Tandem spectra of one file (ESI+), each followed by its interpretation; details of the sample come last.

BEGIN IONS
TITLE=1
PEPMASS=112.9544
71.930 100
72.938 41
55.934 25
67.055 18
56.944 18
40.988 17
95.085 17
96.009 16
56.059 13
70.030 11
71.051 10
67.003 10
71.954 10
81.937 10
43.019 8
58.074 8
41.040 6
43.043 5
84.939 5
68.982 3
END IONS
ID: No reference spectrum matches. No confident formula.

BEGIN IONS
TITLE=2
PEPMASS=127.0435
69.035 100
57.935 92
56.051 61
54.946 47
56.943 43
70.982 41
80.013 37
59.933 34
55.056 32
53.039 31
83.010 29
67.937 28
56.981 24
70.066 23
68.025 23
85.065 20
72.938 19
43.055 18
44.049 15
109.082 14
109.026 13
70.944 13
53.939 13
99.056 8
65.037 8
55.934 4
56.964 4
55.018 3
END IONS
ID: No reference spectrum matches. No confident formula. Losses from the precursor: C4H8 to 70.982.

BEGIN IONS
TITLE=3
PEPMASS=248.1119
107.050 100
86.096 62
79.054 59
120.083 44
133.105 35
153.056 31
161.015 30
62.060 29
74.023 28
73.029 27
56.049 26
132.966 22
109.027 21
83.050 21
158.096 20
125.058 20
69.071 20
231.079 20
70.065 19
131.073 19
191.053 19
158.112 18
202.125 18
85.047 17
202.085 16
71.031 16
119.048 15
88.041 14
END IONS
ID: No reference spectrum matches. Formula candidates: C10H18NO6+, score 0.35; C14H18NOS+, score 0.09. Low-mass fragments fit 158.096 C11H12N+, 107.050 C7H7O+, 86.096 C5H12N+, 83.050 C5H7O+, 79.054 C6H7+, 74.023 C2H4NO2+, 73.029 C3H5O2+, 70.065 C4H8N+, 69.071 C5H9+, 62.060 C2H8NO+, 56.049 C3H6N+.

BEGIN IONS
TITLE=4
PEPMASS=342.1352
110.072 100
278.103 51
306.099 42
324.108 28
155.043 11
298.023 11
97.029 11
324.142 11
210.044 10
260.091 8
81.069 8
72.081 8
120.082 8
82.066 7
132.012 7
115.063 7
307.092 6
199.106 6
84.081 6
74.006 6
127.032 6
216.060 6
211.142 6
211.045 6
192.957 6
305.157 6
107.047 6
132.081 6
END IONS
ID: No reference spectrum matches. No confident formula. Low-mass fragments fit 132.081 C9H10N+, 120.082 C8H10N+, 84.081 C5H10N+, 82.066 C5H8N+, 81.069 C6H9+, 72.081 C4H10N+.

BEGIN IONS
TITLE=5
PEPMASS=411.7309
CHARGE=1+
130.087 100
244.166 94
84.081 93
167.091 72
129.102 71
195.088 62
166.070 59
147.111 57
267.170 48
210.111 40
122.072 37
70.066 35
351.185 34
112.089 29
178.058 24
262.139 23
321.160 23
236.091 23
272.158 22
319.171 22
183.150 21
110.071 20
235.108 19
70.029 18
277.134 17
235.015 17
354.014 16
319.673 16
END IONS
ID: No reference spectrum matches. No confident formula. Low-mass fragments fit 84.081 C5H10N+, 70.066 C4H8N+, 70.029 C3H4NO+.

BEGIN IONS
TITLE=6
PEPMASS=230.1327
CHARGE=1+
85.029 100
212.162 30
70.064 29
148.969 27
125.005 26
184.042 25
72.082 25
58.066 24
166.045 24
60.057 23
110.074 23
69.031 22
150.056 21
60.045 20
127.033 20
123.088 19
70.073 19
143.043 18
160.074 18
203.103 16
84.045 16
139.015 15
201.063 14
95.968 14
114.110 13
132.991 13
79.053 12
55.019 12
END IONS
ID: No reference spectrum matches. No confident formula. Low-mass fragments fit 84.045 C4H6NO+, 70.064 C4H8N+, 60.045 C2H6NO+.

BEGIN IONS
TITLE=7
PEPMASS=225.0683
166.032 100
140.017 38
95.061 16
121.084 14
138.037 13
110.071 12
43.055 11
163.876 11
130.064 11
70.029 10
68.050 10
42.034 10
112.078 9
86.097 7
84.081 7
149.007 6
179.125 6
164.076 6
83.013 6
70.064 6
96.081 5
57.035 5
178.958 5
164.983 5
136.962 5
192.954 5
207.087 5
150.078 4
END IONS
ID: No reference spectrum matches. Formula candidates: C10H13N2O2S+, score 0.23. Low-mass fragments fit 96.081 C6H10N+, 95.061 C5H7N2+, 84.081 C5H10N+, 83.013 C4H3O2+, 70.064 C4H8N+, 70.029 C3H4NO+, 68.050 C4H6N+, 43.055 C3H7+, 42.034 C2H4N+.

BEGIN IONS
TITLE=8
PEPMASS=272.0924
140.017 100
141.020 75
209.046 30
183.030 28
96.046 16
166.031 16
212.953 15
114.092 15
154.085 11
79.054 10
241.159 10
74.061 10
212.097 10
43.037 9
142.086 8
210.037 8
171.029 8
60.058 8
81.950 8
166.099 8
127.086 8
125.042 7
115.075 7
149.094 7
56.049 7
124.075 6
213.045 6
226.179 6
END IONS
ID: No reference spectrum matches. No confident formula. Low-mass fragments fit 114.092 C6H12NO+, 79.054 C6H7+, 74.061 C3H8NO+, 56.049 C3H6N+.

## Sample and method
Organism or sample type: Homo sapiens
MS platform: 6545 Q-TOF LC/MS
Study design: The study tests how chromatographic conditions affect compound identification in untargeted metabolomics of human samples. HILIC and reversed-phase LC were compared while varying injection volume, sample dilution, gradient length and iterative acquisition.
Study: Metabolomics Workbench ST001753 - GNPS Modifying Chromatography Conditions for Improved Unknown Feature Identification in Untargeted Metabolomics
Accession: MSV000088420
